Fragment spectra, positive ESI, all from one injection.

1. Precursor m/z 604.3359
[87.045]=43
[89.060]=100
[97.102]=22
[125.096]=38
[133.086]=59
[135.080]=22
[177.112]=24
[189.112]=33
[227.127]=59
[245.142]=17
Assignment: Low-mass fragments fit 125.096 C8H13O+, 97.102 C7H13+, 89.060 C4H9O2+, 87.045 C4H7O2+. Formula: undetermined. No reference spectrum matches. Eluted at 282 s.

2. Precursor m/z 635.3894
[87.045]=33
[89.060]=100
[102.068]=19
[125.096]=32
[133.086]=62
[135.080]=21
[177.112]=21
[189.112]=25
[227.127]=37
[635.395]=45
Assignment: Low-mass fragments fit 89.060 C4H9O2+, 87.045 C4H7O2+. Ranked ion formulas (unconfirmed): C34H55N2O9+ 0.21. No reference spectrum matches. Eluted at 277 s.

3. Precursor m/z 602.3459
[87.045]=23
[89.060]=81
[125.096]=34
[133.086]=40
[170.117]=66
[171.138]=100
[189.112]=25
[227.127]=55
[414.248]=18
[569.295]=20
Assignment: Low-mass fragments fit 125.096 C8H13O+, 89.060 C4H9O2+, 87.045 C4H7O2+. Ranked ion formulas (unconfirmed): C30H53NO9P+ 0.47. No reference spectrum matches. Eluted at 277 s.

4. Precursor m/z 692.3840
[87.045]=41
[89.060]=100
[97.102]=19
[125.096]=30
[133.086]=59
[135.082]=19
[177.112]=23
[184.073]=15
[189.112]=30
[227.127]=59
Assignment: C33H58NO14+; most likely C33H54O14 as [M+NH4]+. No structure assigned. This scan alone may not settle the call. Confidence 0.77. Eluted at 284 s.
Peaks: 87.045: C4H7O2+; 89.060: C4H9O2+; 97.102: C7H13+; 125.096: C8H13O+; 177.112: C8H17O4+; 184.073: C9H12O4+•; 189.112: C9H17O4+; 227.127: C12H19O4+

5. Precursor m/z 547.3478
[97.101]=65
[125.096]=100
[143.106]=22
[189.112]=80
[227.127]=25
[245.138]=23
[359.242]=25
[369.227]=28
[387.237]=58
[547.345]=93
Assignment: C28H51O10+; most likely C28H50O10 as [M+H]+. No structure assigned. Confidence 0.85. Eluted at 283 s.
Peaks: 97.101: C7H13+; 125.096: C8H13O+; 143.106: C8H15O2+; 189.112: C9H17O4+; 227.127: C12H19O4+; 245.138: C12H21O5+; 359.242: C19H35O6+; 369.227: C20H33O6+; 387.237: C20H35O7+; 547.345: C28H51O10+ precursor

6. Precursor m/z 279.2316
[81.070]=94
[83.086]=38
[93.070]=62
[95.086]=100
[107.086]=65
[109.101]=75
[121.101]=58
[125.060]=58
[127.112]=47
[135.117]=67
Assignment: Low-mass fragments fit 135.117 C10H15+, 127.112 C8H15O+, 121.101 C9H13+, 109.101 C8H13+, 107.086 C8H11+, 95.086 C7H11+, 93.070 C7H9+, 83.086 C6H11+, 81.070 C6H9+. Formula: undetermined. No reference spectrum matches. Eluted at 278 s.

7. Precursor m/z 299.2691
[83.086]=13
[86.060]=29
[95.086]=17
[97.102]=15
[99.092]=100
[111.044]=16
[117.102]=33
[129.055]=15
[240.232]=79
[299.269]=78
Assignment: Best ion formula, uncertain: C17H35N2O2+. This scan alone may not settle the call. Confidence 0.71. Eluted at 281 s.
Peaks: 83.086: C6H11+; 86.060: C4H8NO+; 95.086: C7H11+; 97.102: C7H13+; 99.092: C5H11N2+; 111.044: C6H7O2+; 117.102: C5H13N2O+; 240.232: C15H30NO+; 299.269: C17H35N2O2+ precursor

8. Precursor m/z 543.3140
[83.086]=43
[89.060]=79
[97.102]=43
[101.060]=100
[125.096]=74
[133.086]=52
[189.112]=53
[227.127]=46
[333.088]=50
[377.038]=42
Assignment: Best ion formula, uncertain: C28H47O10+. This scan alone may not settle the call. Confidence 0.78. Eluted at 279 s.
Peaks: 83.086: C6H11+; 89.060: C4H9O2+; 97.102: C7H13+; 101.060: C5H9O2+; 125.096: C8H13O+; 189.112: C9H17O4+; 227.127: C12H19O4+

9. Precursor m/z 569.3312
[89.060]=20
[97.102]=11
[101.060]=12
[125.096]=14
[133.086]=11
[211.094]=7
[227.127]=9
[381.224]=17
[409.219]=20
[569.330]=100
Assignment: Best ion formula, uncertain: C28H50NaO10+. Eluted at 283 s.
Peaks: 89.060: C4H9O2+; 97.102: C7H13+; 101.060: C5H9O2+; 125.096: C8H13O+; 211.094: C9H16NaO4+; 227.127: C12H19O4+; 381.224: C19H34NaO6+; 409.219: C20H34NaO7+; 569.330: C28H50NaO10+ precursor

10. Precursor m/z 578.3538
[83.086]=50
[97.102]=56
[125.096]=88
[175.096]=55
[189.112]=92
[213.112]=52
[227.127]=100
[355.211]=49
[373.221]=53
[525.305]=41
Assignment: Best ion formula, uncertain: C28H52NO11+. Eluted at 279 s.
Peaks: 83.086: C6H11+; 97.102: C7H13+; 125.096: C8H13O+; 175.096: C8H15O4+; 189.112: C9H17O4+; 213.112: C11H17O4+; 227.127: C12H19O4+; 355.211: C19H31O6+; 373.221: C19H33O7+; 525.305: C28H45O9+

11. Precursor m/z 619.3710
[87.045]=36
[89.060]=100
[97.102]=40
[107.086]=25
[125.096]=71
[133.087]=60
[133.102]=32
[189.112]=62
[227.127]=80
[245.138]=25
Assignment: Best ion formula, uncertain: C31H55O12+. This ion alone may not settle the call. Confidence 0.72. Eluted at 278 s.
Peaks: 87.045: C4H7O2+; 89.060: C4H9O2+; 97.102: C7H13+; 107.086: C8H11+; 125.096: C8H13O+; 189.112: C9H17O4+; 227.127: C12H19O4+; 245.138: C12H21O5+

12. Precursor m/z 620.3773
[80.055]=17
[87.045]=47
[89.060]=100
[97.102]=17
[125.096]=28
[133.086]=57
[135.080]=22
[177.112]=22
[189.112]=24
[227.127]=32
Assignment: Low-mass fragments fit 125.096 C8H13O+, 97.102 C7H13+, 89.060 C4H9O2+, 87.045 C4H7O2+. Ranked ion formulas (unconfirmed): C34H54NO9+ 0.17. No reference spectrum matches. Eluted at 285 s.

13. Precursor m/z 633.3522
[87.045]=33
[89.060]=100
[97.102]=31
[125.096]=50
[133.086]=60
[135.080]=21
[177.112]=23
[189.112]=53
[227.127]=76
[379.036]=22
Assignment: Low-mass fragments fit 125.096 C8H13O+, 97.102 C7H13+, 89.060 C4H9O2+, 87.045 C4H7O2+. Formula: undetermined. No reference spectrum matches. Eluted at 281 s.

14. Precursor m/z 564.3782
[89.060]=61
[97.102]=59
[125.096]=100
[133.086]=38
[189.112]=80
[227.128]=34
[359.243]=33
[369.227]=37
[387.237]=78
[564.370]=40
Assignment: Low-mass fragments fit 125.096 C8H13O+, 97.102 C7H13+, 89.060 C4H9O2+. Formula: undetermined. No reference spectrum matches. Eluted at 284 s.

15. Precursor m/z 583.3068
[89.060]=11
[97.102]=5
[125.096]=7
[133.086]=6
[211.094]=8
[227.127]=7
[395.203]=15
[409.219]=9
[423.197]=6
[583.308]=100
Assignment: Best ion formula, uncertain: C28H48NaO11+. Eluted at 279 s.
Peaks: 89.060: C4H9O2+; 97.102: C7H13+; 125.096: C8H13O+; 211.094: C9H16NaO4+; 227.127: C12H19O4+; 395.203: C19H32NaO7+; 409.219: C20H34NaO7+; 583.308: C28H48NaO11+ precursor

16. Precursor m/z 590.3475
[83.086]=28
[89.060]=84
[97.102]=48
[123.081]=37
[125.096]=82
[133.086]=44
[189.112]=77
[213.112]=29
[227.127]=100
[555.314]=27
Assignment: Low-mass fragments fit 125.096 C8H13O+, 123.081 C8H11O+, 97.102 C7H13+, 89.060 C4H9O2+, 83.086 C6H11+. Formula: undetermined. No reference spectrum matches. Eluted at 283 s.

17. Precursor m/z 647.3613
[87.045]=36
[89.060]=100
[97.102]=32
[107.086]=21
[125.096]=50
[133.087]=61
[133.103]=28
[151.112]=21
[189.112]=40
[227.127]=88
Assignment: Best ion formula, uncertain: C32H55O13+. This ion alone may not settle the call. Confidence 0.70. Eluted at 286 s.
Peaks: 87.045: C4H7O2+; 89.060: C4H9O2+; 97.102: C7H13+; 107.086: C8H11+; 125.096: C8H13O+; 151.112: C10H15O+; 189.112: C9H17O4+; 227.127: C12H19O4+

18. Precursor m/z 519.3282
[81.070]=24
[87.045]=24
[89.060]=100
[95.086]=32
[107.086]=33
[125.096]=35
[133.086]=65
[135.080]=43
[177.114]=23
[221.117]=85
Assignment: Best ion formula, uncertain: C30H47O7+. This scan alone may not settle the call. Confidence 0.60. Eluted at 282 s.
Peaks: 81.070: C6H9+; 87.045: C4H7O2+; 95.086: C7H11+; 107.086: C8H11+; 125.096: C8H13O+; 135.080: C9H11O+; 221.117: C13H17O3+

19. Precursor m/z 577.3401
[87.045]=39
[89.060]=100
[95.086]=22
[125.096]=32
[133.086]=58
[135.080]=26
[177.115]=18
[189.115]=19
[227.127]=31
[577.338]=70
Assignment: Low-mass fragments fit 125.096 C8H13O+, 95.086 C7H11+, 89.060 C4H9O2+, 87.045 C4H7O2+. Formula: undetermined. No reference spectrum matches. Eluted at 284 s.

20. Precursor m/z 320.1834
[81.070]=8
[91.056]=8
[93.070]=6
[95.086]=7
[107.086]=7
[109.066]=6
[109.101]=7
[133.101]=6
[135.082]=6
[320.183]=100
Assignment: The ion is C16H27NNaO4+. This ion alone may not settle the call. Eluted at 282 s.

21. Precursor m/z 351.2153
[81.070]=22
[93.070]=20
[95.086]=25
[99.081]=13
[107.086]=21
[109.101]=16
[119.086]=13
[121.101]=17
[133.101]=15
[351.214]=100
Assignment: Best ion formula, uncertain: C18H32NaO5+. Confidence 0.58. Eluted at 281 s.
Peaks: 81.070: C6H9+; 93.070: C7H9+; 95.086: C7H11+; 99.081: C6H11O+; 107.086: C8H11+; 109.101: C8H13+; 119.086: C9H11+; 121.101: C9H13+; 351.214: C18H32NaO5+ precursor

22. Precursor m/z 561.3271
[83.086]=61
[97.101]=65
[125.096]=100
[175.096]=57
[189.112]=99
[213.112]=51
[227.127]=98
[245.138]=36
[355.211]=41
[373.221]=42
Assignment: Best ion formula, uncertain: C28H49O11+. Eluted at 280 s.
Peaks: 83.086: C6H11+; 97.101: C7H13+; 125.096: C8H13O+; 175.096: C8H15O4+; 189.112: C9H17O4+; 213.112: C11H17O4+; 227.127: C12H19O4+; 245.138: C12H21O5+; 355.211: C19H31O6+; 373.221: C19H33O7+

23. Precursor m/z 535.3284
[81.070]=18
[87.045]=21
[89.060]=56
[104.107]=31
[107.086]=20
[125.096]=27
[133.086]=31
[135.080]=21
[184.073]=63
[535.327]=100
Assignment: Low-mass fragments fit 125.096 C8H13O+, 107.086 C8H11+, 104.107 C5H14NO+, 89.060 C4H9O2+, 87.045 C4H7O2+, 81.070 C6H9+. Formula: undetermined. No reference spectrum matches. Eluted at 277 s.

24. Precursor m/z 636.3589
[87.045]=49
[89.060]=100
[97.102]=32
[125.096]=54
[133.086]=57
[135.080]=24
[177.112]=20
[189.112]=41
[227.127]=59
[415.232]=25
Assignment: Best ion formula, uncertain: C30H54NO13+. Eluted at 285 s.
Peaks: 87.045: C4H7O2+; 89.060: C4H9O2+; 97.102: C7H13+; 125.096: C8H13O+; 135.080: C9H11O+; 177.112: C8H17O4+; 189.112: C9H17O4+; 227.127: C12H19O4+; 415.232: C21H35O8+

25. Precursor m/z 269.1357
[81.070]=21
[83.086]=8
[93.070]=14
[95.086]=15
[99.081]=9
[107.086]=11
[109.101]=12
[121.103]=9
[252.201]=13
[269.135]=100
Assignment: Best ion formula, uncertain: C12H22NaO5+. Confidence 0.56. Eluted at 277 s.
Peaks: 81.070: C6H9+; 83.086: C6H11+; 93.070: C7H9+; 95.086: C7H11+; 99.081: C6H11O+; 107.086: C8H11+; 109.101: C8H13+; 269.135: C12H22NaO5+ precursor

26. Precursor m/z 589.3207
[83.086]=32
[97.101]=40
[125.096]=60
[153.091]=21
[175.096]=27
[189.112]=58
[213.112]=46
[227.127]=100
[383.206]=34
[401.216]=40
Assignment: Best ion formula, uncertain: C29H49O12+. Eluted at 285 s.
Peaks: 83.086: C6H11+; 97.101: C7H13+; 125.096: C8H13O+; 153.091: C9H13O2+; 175.096: C8H15O4+; 189.112: C9H17O4+; 213.112: C11H17O4+; 227.127: C12H19O4+; 383.206: C20H31O7+; 401.216: C20H33O8+

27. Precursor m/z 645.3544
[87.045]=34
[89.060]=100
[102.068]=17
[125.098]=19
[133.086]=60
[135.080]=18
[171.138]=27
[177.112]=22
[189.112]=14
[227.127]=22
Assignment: Low-mass fragments fit 135.080 C9H11O+, 89.060 C4H9O2+, 87.045 C4H7O2+. Formula: undetermined. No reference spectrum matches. Eluted at 280 s.

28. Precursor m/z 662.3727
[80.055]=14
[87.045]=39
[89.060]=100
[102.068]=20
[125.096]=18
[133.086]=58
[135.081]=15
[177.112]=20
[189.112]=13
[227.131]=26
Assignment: Best ion formula, uncertain: C32H56NO13+. This scan alone may not settle the call. Confidence 0.72. Eluted at 280 s.
Peaks: 87.045: C4H7O2+; 89.060: C4H9O2+; 125.096: C8H13O+; 135.081: C9H11O+; 177.112: C8H17O4+; 189.112: C9H17O4+; 227.131: C15H17NO+•

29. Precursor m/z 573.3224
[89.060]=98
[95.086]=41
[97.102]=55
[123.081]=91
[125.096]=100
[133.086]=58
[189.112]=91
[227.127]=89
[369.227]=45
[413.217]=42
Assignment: Best ion formula, uncertain: C25H45N6O9+. The call may need more than this one scan. Confidence 0.61. Eluted at 281 s.
Peaks: 89.060: C4H9O2+; 95.086: C7H11+; 97.102: C7H13+; 123.081: C8H11O+; 125.096: C8H13O+; 189.112: C9H17O4+; 227.127: C12H19O4+; 369.227: C20H33O6+

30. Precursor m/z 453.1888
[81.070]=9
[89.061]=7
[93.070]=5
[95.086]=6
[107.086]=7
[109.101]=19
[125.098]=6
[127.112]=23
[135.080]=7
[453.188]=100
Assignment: Low-mass fragments fit 127.112 C8H15O+, 109.101 C8H13+, 107.086 C8H11+, 95.086 C7H11+, 93.070 C7H9+, 81.070 C6H9+. Formula: undetermined. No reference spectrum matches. Eluted at 279 s.

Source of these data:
Listed for the study as a whole: Homo sapiens, environmental samples
Mass spectrometer: Orbitrap (Q-Exactive)
Preparation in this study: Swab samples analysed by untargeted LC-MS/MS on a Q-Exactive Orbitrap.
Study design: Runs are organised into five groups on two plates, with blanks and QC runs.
This injection: material: swab
